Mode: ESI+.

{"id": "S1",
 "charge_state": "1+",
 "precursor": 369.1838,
 "data": [[59.061, 24, "C2H7N2+"], [83.050, 100, "C5H7O+"], [91.928, 12], [91.934, 12], [164.922, 6], [175.016, 11], [184.212, 6], [205.225, 6], [257.057, 23, "C13H9N2O4+"], [273.852, 6], [313.120, 90, "C17H17N2O4+ loss of C4H8"], [314.123, 10], [369.184, 11, "C21H25N2O4+ (precursor)"]]}
Interpretation: Tentative composition C21H25N2O4+. This scan alone may not settle the call. Estimated probability 0.69. Retention time: 145 s.

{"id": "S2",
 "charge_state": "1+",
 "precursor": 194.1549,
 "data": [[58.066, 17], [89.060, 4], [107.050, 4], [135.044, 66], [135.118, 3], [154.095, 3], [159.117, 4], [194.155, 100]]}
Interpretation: Small ions: 58.066 C3H8N+. Retention time: 146 s.

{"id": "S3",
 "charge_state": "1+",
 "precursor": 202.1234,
 "data": [[174.092, 42, "C11H12NO+ loss of C2H4"], [175.095, 4], [202.123, 100, "C13H16NO+ (precursor)"]]}
Interpretation: Tentatively 6-ethoxy-2,4-dimethylquinoline, CCOc1ccc2nc(C)cc(C)c2c1 (C13H15NO, [M+H]+). Class: Quinolines and derivatives. Estimated probability 0.67. Retention time: 155 s.
Structure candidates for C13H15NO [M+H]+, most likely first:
- 6-ethoxy-2,4-dimethylquinoline, CCOc1ccc2nc(C)cc(C)c2c1, p=0.67
- other, p=0.33

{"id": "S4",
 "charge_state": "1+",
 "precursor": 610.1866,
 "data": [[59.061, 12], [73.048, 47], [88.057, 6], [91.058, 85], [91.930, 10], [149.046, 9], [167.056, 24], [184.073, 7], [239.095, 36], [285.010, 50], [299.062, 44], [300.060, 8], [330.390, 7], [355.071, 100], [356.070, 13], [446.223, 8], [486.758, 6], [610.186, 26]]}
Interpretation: Reads as siloxane background ion. Estimated probability 0.95. Retention time: 156 s.

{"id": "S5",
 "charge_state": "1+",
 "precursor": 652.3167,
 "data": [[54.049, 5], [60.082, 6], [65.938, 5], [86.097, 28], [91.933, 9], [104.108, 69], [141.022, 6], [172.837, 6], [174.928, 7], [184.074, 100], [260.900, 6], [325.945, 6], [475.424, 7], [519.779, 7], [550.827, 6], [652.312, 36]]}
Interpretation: Small ions: 104.108 C5H14NO+, 86.097 C5H12N+, 60.082 C3H10N+. Retention time: 157 s.

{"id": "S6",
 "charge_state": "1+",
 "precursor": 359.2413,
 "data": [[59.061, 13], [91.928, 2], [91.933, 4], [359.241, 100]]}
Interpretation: Composition C17H36NaO6+; not identified further. Another ion of the same compound would help confirm this. Retention time: 157 s.

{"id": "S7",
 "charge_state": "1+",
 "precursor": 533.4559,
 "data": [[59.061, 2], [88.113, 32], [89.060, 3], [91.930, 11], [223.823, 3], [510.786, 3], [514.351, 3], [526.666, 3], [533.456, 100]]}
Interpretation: Composition C32H62NaO4+; not identified further. Another ion of the same compound would help confirm this. Retention time: 159 s.

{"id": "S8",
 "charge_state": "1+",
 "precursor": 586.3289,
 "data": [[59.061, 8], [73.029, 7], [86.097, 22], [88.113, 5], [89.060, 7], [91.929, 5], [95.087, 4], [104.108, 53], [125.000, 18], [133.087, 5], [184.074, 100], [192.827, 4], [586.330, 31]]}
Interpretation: Small ions: 104.108 C5H14NO+, 89.060 C4H9O2+, 86.097 C5H12N+, 73.029 C3H5O2+, 59.061 C2H7N2+. Retention time: 160 s.

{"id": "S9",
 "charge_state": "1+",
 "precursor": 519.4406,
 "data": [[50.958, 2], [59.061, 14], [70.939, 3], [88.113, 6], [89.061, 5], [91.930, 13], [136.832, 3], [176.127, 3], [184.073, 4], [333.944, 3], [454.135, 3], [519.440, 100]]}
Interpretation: Composition C31H60NaO4+; not identified further. Another ion of the same compound would help confirm this. Retention time: 164 s.

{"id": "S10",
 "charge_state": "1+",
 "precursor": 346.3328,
 "data": [[57.071, 3, "C4H9+"], [59.061, 12], [70.066, 11, "C4H8N+"], [80.949, 4], [88.076, 13, "C4H10NO+"], [88.113, 2, "C5H14N+"], [91.932, 4], [101.019, 2], [102.092, 4, "C5H12NO+"], [278.894, 2], [283.967, 2], [284.296, 43, "C18H38NO+ loss of C2H6O2"], [285.298, 5], [300.746, 3], [346.332, 100, "C20H44NO3+ (precursor)"]]}
Interpretation: Tentatively 2-[2-(2-hydroxyethoxy)ethyl-tetradecylamino]ethanol, CCCCCCCCCCCCCCN(CCO)CCOCCO or a related isomer (C20H43NO3, [M+H]+). Estimated probability 0.54. Retention time: 170 s.
Structure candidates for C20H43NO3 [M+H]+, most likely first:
- 2-[2-(2-hydroxyethoxy)ethyl-tetradecylamino]ethanol, CCCCCCCCCCCCCCN(CCO)CCOCCO, p=0.54
- other, p=0.46

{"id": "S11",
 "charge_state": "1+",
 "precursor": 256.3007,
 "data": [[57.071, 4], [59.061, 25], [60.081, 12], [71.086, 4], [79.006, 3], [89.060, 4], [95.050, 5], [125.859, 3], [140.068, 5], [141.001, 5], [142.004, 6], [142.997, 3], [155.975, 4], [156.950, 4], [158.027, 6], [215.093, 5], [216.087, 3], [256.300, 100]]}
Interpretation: Composition C17H38N+; not identified further. Retention time: 173 s.

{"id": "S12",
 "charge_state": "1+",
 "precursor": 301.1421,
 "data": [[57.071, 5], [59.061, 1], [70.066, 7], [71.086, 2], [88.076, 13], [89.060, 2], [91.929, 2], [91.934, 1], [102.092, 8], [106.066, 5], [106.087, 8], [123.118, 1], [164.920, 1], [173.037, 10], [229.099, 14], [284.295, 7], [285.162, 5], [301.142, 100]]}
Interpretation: Small ions: 123.118 C9H15+, 106.087 C4H12NO2+, 106.066 C7H8N+, 89.060 C4H9O2+, 88.076 C4H10NO+, 71.086 C5H11+, 70.066 C4H8N+, 59.061 C2H7N2+, 57.071 C4H9+. Candidate ion formulas, none certain: C14H17N6O2+, score 0.26. Retention time: 177 s.

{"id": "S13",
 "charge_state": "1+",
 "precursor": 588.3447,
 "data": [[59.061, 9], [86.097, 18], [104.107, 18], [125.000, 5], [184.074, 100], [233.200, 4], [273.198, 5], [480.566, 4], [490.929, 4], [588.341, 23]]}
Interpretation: Small ions: 104.107 C5H14NO+, 86.097 C5H12N+, 59.061 C2H7N2+. Retention time: 185 s.

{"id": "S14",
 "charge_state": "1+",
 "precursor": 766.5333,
 "data": [[57.071, 13, "C4H9+"], [71.086, 37, "C5H11+"], [85.102, 26, "C6H13+"], [87.045, 23, "C4H7O2+"], [89.061, 100, "C4H9O2+"], [121.066, 16, "C8H9O+"], [131.071, 7, "C6H11O3+"], [133.086, 47, "C6H13O3+"], [147.081, 9, "C10H11O+"], [177.113, 11, "C8H17O4+"], [247.206, 26, "C17H27O+"], [291.233, 25, "C19H31O2+"], [335.258, 6, "C21H35O3+"], [749.508, 22, "C39H73O13+ loss of NH3"], [750.505, 8, "C38H72NO13+ loss of CH4"], [766.534, 38, "C39H76NO13+ (precursor)"]]}
Interpretation: Tentatively CCCCCCCCCc1ccc(OCCOCCOCCOCCOCCOCCOCCOCCOCCOCCOCCOCCO)cc1 or a related isomer (C39H72O13, [M+NH4]+). Estimated probability 0.52. Retention time: 188 s.
Structure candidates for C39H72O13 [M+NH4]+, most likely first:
- CCCCCCCCCc1ccc(OCCOCCOCCOCCOCCOCCOCCOCCOCCOCCOCCOCCO)cc1, p=0.33
- CCCCCCC(C)(C)c1ccc(OCCOCCOCCOCCOCCOCCOCCOCCOCCOCCOCCOCCO)cc1, p=0.04
- other, p=0.63

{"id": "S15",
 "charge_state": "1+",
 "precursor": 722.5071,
 "data": [[57.071, 11, "C4H9+"], [71.086, 39, "C5H11+"], [85.102, 21, "C6H13+"], [87.045, 20, "C4H7O2+"], [89.061, 100, "C4H9O2+"], [121.065, 17, "C8H9O+"], [131.071, 9, "C6H11O3+"], [133.086, 52, "C6H13O3+"], [147.081, 12, "C10H11O+"], [165.091, 7, "C10H13O2+"], [175.097, 6, "C8H15O4+"], [177.113, 18, "C8H17O4+"], [247.206, 21, "C17H27O+"], [291.233, 25, "C19H31O2+"], [335.258, 6, "C21H35O3+"], [705.480, 28, "C37H69O12+ loss of NH3"], [706.484, 9], [722.507, 51, "C37H72NO12+ (precursor)"]]}
Interpretation: Tentatively CCCCCCCCCc1ccc(OCCOCCOCCOCCOCCOCCOCCOCCOCCOCCOCCO)cc1 or a related isomer (C37H68O12, [M+NH4]+). Class: Phenol ethers. Estimated probability 0.52. Retention time: 190 s.
Structure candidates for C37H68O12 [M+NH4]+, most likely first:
- CCCCCCCCCc1ccc(OCCOCCOCCOCCOCCOCCOCCOCCOCCOCCOCCO)cc1, p=0.37
- CCCCCCC(C)(C)c1ccc(OCCOCCOCCOCCOCCOCCOCCOCCOCCOCCOCCO)cc1, p=0.11
- CCC(C)CCC(CC)c1ccc(OCCOCCOCCOCCOCCOCCOCCOCCOCCOCCOCCO)cc1, p=0.06
- other, p=0.46

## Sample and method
Organism: Homo sapiens
Acquired on: Q-Exactive
Preparation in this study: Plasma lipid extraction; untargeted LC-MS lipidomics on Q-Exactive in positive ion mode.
Clinical group: early-stage lung cancer
Material: plasma
Method: positive mode LC-MS, Q-Exactive
Title: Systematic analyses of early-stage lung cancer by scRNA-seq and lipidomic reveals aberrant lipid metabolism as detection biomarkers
